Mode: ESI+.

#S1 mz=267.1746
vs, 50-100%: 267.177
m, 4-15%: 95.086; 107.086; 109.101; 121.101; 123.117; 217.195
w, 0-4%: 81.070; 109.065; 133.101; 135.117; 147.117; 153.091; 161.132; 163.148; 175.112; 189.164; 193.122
Low-mass fragments fit 161.132 C12H17+, 147.117 C11H15+, 135.117 C10H15+, 133.101 C10H13+, 123.117 C9H15+, 121.101 C9H13+, 109.101 C8H13+, 107.086 C8H11+, 95.086 C7H11+, 81.070 C6H9+. No confident formula. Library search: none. tR 9.8 min.

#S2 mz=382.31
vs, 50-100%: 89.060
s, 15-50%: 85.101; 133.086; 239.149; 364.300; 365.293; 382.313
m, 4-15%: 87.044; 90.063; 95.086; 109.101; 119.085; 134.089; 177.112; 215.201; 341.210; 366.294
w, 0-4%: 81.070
Low-mass fragments fit 89.060 C4H9O2+, 87.044 C4H7O2+, 85.101 C6H13+. Possible markers: 89.060 (polyethylene glycol unit). No confident formula. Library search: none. tR 10.0 min.

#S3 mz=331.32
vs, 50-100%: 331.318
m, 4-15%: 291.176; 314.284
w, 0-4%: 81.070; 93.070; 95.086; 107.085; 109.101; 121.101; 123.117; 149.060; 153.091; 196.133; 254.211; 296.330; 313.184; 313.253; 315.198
Low-mass fragments fit 123.117 C9H15+, 121.101 C9H13+, 109.101 C8H13+, 107.085 C8H11+, 95.086 C7H11+, 93.070 C7H9+, 81.070 C6H9+. No confident formula. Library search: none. tR 10.0 min.

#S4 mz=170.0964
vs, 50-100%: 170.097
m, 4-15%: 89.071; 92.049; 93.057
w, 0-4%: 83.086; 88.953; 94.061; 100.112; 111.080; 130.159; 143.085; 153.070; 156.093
Low-mass fragments fit 143.085 C11H11+, 92.049 C6H6N+. No confident formula. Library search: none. tR 9.9 min.

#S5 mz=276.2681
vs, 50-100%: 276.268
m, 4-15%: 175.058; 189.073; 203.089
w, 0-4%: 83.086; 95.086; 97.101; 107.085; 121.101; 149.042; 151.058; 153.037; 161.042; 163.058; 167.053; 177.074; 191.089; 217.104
Low-mass fragments fit 121.101 C9H13+, 107.085 C8H11+, 97.101 C7H13+, 95.086 C7H11+, 83.086 C6H11+. No confident formula. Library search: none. tR 9.9 min.

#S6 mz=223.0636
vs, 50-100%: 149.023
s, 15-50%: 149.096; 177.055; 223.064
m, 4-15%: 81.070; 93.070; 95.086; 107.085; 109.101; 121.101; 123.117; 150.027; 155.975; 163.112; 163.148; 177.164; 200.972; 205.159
Low-mass fragments fit 107.085 C8H11+, 95.086 C7H11+, 93.070 C7H9+, 81.070 C6H9+. No confident formula. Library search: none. tR 9.9 min.

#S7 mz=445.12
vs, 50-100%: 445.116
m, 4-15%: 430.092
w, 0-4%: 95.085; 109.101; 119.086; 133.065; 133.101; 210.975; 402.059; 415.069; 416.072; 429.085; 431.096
Low-mass fragments fit 133.101 C10H13+, 119.086 C9H11+, 109.101 C8H13+, 95.085 C7H11+. No confident formula. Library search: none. tR 10.0 min.

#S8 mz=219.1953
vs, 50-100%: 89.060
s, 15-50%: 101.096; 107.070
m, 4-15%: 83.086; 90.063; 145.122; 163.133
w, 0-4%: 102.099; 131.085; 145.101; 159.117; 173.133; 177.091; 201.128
Low-mass fragments fit 163.133 C8H19O3+, 107.070 C4H11O3+, 89.060 C4H9O2+. Possible markers: 89.060 (polyethylene glycol unit). No confident formula. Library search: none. tR 9.9 min.

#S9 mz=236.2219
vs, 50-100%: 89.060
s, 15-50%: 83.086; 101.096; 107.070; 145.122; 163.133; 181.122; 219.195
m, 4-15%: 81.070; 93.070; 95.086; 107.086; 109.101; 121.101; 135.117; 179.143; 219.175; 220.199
Low-mass fragments fit 163.133 C8H19O3+, 107.070 C4H11O3+. No confident formula. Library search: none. tR 9.9 min.

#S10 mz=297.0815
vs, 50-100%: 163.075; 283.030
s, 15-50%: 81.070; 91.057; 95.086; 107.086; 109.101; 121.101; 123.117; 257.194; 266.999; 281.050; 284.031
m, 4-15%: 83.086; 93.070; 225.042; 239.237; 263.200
Low-mass fragments fit 109.101 C8H13+, 107.086 C8H11+, 95.086 C7H11+, 93.070 C7H9+, 83.086 C6H11+, 81.070 C6H9+. No confident formula. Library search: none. tR 9.9 min.

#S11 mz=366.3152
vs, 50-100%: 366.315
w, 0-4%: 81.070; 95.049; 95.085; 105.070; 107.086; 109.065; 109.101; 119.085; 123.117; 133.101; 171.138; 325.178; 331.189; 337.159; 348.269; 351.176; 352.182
Low-mass fragments fit 133.101 C10H13+, 123.117 C9H15+, 119.085 C9H11+, 109.101 C8H13+, 107.086 C8H11+, 105.070 C8H9+, 95.085 C7H11+, 81.070 C6H9+. No confident formula. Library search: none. tR 9.8 min.

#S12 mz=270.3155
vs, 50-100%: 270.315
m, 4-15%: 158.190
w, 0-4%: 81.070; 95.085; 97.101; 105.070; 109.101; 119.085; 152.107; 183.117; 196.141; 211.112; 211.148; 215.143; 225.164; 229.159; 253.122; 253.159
Low-mass fragments fit 158.190 C10H24N+. No confident formula. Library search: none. tR 9.8 min.

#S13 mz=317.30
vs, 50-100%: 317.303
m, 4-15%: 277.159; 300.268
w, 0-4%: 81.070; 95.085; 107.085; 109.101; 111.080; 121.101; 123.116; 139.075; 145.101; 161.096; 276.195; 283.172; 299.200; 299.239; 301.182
Low-mass fragments fit 109.101 C8H13+, 107.085 C8H11+, 95.085 C7H11+, 81.070 C6H9+. No confident formula. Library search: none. tR 9.8 min.

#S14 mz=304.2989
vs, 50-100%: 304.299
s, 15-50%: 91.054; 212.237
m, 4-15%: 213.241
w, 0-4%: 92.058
Low-mass fragments fit 91.054 C7H7+. Possible markers: 91.054 (benzyl or tropylium). No confident formula. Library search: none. tR 9.9 min.

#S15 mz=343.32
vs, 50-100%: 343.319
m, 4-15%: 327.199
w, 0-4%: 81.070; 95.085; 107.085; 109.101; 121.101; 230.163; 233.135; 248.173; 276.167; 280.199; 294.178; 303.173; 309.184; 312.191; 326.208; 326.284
Low-mass fragments fit 121.101 C9H13+, 109.101 C8H13+, 107.085 C8H11+, 95.085 C7H11+, 81.070 C6H9+. No confident formula. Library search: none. tR 10.0 min.

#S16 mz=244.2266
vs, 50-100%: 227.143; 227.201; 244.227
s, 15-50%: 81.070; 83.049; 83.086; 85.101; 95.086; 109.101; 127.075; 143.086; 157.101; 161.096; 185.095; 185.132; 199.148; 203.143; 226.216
Low-mass fragments fit 85.101 C6H13+, 83.086 C6H11+. No confident formula. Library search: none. tR 9.8 min.

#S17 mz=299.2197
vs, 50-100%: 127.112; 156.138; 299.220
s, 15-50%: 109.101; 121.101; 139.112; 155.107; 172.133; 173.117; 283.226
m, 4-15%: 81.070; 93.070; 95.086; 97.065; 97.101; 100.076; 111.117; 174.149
Low-mass fragments fit 121.101 C9H13+, 111.117 C8H15+, 109.101 C8H13+, 97.101 C7H13+, 95.086 C7H11+, 93.070 C7H9+, 81.070 C6H9+. No confident formula. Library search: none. tR 10.0 min.

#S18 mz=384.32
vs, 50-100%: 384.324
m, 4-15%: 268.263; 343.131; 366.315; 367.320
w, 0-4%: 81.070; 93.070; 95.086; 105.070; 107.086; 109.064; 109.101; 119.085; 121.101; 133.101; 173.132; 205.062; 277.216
Low-mass fragments fit 133.101 C10H13+, 121.101 C9H13+, 119.085 C9H11+, 109.101 C8H13+, 107.086 C8H11+, 105.070 C8H9+, 95.086 C7H11+, 93.070 C7H9+, 81.070 C6H9+. No confident formula. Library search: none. tR 9.9 min.

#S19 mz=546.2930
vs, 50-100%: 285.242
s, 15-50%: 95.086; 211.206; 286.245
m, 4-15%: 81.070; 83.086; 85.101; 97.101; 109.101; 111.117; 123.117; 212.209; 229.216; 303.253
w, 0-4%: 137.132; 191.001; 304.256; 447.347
Low-mass fragments fit 123.117 C9H15+, 109.101 C8H13+, 97.101 C7H13+, 95.086 C7H11+, 85.101 C6H13+, 81.070 C6H9+. No confident formula. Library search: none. tR 9.8 min.

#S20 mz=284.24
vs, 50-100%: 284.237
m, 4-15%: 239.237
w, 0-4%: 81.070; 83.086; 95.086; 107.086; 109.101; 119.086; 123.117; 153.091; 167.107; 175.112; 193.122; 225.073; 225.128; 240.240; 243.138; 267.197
Low-mass fragments fit 123.117 C9H15+, 109.101 C8H13+, 95.086 C7H11+, 83.086 C6H11+, 81.070 C6H9+. No confident formula. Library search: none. tR 9.8 min.

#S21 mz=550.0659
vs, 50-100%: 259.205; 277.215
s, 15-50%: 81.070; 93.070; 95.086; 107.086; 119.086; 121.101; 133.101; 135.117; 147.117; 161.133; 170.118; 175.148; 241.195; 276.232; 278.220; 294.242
Low-mass fragments fit 161.133 C12H17+, 147.117 C11H15+, 135.117 C10H15+, 133.101 C10H13+, 121.101 C9H13+, 119.086 C9H11+, 107.086 C8H11+, 95.086 C7H11+, 93.070 C7H9+, 81.070 C6H9+. No confident formula. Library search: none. tR 9.9 min.

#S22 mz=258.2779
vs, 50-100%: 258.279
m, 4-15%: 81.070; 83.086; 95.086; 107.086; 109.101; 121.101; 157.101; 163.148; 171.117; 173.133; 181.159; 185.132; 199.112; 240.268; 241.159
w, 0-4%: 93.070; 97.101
No confident formula. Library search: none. tR 9.9 min.

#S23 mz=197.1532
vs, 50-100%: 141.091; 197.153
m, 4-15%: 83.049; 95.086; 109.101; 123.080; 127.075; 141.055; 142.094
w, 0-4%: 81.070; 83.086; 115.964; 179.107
Low-mass fragments fit 95.086 C7H11+. No confident formula. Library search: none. tR 9.9 min.

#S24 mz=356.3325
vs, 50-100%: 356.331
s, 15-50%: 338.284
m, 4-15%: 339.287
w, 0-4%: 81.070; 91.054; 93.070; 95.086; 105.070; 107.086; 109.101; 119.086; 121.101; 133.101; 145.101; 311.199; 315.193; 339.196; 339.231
Low-mass fragments fit 145.101 C11H13+, 133.101 C10H13+, 121.101 C9H13+, 119.086 C9H11+, 109.101 C8H13+, 107.086 C8H11+, 105.070 C8H9+, 95.086 C7H11+, 93.070 C7H9+, 91.054 C7H7+, 81.070 C6H9+. No confident formula. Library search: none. tR 9.9 min.

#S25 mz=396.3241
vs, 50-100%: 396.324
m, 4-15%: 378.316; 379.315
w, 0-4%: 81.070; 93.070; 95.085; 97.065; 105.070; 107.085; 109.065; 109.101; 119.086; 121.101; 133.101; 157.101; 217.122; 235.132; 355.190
Low-mass fragments fit 133.101 C10H13+, 121.101 C9H13+, 119.086 C9H11+, 109.101 C8H13+, 107.085 C8H11+, 105.070 C8H9+, 95.085 C7H11+, 93.070 C7H9+, 81.070 C6H9+. No confident formula. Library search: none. tR 9.8 min.

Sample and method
Source given for the study: environmental samples
Instrument: Q Exactive
Preparation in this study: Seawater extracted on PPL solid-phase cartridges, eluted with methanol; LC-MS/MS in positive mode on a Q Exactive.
Extract: PPL solid-phase extraction
Material: seawater dissolved organic matter
Method: positive mode
Data set: Marine DOM Hawaii K-Bay Survey
